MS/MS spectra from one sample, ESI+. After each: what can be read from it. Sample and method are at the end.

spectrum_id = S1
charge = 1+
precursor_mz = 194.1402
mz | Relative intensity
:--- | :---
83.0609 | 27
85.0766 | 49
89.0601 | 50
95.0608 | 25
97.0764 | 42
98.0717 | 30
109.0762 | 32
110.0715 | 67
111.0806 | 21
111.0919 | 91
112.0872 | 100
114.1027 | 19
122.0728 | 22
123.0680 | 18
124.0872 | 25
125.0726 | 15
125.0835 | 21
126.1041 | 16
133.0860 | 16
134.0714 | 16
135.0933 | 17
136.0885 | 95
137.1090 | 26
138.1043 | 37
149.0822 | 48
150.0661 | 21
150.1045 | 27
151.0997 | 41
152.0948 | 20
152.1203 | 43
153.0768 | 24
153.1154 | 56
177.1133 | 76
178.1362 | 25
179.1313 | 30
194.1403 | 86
Composition C9H16N5+; not identified further. Retention time: 423 s.

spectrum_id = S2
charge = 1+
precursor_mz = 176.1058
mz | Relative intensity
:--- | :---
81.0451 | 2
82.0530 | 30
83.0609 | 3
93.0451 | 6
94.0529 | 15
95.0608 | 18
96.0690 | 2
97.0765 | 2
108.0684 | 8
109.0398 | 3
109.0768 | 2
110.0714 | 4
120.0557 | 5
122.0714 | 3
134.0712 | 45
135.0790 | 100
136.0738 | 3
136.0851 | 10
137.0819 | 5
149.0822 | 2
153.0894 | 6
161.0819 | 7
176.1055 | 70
Fragments with one fitting formula: 134.0712 C7H8N3+. Retention time: 420 s.

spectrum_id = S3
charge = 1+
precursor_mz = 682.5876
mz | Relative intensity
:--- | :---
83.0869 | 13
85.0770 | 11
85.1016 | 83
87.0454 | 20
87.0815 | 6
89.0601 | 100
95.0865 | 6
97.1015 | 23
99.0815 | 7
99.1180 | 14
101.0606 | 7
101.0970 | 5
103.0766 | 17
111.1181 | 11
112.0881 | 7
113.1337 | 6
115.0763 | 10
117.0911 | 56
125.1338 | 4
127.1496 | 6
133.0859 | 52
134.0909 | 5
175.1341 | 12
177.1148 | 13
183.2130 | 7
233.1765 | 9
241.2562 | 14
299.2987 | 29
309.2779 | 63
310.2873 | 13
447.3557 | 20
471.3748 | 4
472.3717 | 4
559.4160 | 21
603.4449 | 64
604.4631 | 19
Fragments with one fitting formula: 117.0911 C6H13O2+, 97.1015 C7H13+, 89.0601 C4H9O2+, 85.1016 C6H13+. Often a marker: 89.0601 (polyethylene glycol unit); isomers are possible. Retention time: 409 s.

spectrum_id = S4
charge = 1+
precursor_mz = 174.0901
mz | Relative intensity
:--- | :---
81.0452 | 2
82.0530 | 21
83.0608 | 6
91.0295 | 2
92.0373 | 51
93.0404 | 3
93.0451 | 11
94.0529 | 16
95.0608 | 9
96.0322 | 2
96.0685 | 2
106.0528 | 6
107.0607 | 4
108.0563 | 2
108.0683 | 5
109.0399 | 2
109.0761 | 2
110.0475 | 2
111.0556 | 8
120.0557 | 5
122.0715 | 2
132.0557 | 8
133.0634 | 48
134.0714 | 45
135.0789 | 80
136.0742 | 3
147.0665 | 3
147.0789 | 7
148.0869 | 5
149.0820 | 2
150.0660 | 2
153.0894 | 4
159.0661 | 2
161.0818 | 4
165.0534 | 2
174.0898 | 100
Fragments with one fitting formula: 134.0714 C7H8N3+, 132.0557 C7H6N3+, 120.0557 C6H6N3+, 107.0607 C6H7N2+. Retention time: 414 s.

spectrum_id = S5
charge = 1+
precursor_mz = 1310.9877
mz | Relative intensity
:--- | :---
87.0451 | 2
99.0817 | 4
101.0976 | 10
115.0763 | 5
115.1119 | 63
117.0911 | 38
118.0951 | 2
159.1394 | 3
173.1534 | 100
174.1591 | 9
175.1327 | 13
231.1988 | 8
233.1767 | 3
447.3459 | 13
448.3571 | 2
Fragments with one fitting formula: 117.0911 C6H13O2+, 115.1119 C7H15O+. Retention time: 422 s.

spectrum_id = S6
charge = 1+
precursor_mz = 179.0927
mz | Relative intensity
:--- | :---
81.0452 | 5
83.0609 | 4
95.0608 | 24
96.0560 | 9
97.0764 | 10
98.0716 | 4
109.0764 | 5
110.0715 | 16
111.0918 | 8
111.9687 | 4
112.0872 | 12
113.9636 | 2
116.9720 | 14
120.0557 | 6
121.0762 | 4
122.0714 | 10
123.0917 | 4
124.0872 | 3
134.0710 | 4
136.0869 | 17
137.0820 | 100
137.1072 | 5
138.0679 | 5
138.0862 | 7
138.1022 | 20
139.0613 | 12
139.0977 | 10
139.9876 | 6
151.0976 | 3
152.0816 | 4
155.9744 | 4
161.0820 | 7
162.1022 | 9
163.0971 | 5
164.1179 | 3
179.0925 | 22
C8H11N4O+; most likely C8H10N4O as [M+H]+. No structure assigned. Retention time: 411 s.
Fragment ions: 81.0452 = C4H5N2+; 95.0608 = C5H7N2+; 96.0560 = C4H6N3+; 97.0764 = C5H9N2+; 109.0764 = C6H9N2+; 110.0715 = C5H8N3+; 111.0918 = C6H11N2+; 112.0872 = C5H10N3+; 120.0557 = C6H6N3+; 121.0762 = C7H9N2+; 122.0714 = C6H8N3+; 136.0869 = C7H10N3+; 137.0820 = C6H9N4+; 139.0613 = C5H7N4O+; 161.0820 = C8H9N4+; 179.0925 = precursor

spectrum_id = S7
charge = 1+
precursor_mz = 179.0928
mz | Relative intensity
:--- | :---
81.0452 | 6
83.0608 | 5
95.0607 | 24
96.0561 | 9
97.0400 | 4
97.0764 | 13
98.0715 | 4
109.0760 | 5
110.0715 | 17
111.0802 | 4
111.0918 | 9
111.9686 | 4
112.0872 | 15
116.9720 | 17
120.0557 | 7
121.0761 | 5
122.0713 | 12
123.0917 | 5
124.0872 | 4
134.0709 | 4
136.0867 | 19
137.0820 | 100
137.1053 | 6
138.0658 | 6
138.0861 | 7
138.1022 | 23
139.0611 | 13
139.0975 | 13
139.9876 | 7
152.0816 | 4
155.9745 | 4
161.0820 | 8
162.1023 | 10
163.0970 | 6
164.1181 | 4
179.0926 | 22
C8H11N4O+; most likely C8H10N4O as [M+H]+. No structure assigned. Retention time: 416 s.
Fragment ions: 81.0452 = C4H5N2+; 83.0608 = C4H7N2+; 95.0607 = C5H7N2+; 96.0561 = C4H6N3+; 97.0400 = C4H5N2O+; 97.0764 = C5H9N2+; 98.0715 = C4H8N3+; 109.0760 = C6H9N2+; 110.0715 = C5H8N3+; 111.0918 = C6H11N2+; 112.0872 = C5H10N3+; 120.0557 = C6H6N3+; 121.0761 = C7H9N2+; 122.0713 = C6H8N3+; 123.0917 = C7H11N2+; 136.0867 = C7H10N3+; 137.0820 = C6H9N4+; 138.0658 = C6H8N3O+; 139.0611 = C5H7N4O+; 161.0820 = C8H9N4+; 179.0926 = precursor

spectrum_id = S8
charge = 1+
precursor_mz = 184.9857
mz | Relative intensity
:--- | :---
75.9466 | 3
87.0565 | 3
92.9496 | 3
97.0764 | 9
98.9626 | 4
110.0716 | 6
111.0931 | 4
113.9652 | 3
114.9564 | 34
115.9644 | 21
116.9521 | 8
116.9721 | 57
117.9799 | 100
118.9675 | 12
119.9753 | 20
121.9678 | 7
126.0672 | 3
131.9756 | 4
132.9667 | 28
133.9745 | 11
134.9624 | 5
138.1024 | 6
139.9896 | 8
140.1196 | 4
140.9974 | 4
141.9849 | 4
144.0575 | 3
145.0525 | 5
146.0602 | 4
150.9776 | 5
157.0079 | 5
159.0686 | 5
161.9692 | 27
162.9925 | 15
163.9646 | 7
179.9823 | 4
Reads as inorganic or metal-containing ion. Retention time: 424 s.

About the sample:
Listed for the study as a whole: Homo sapiens, environmental samples
Mass spectrometer: Orbitrap (Q-Exactive)
Preparation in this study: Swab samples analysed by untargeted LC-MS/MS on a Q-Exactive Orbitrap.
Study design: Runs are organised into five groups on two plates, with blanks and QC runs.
Material: swab
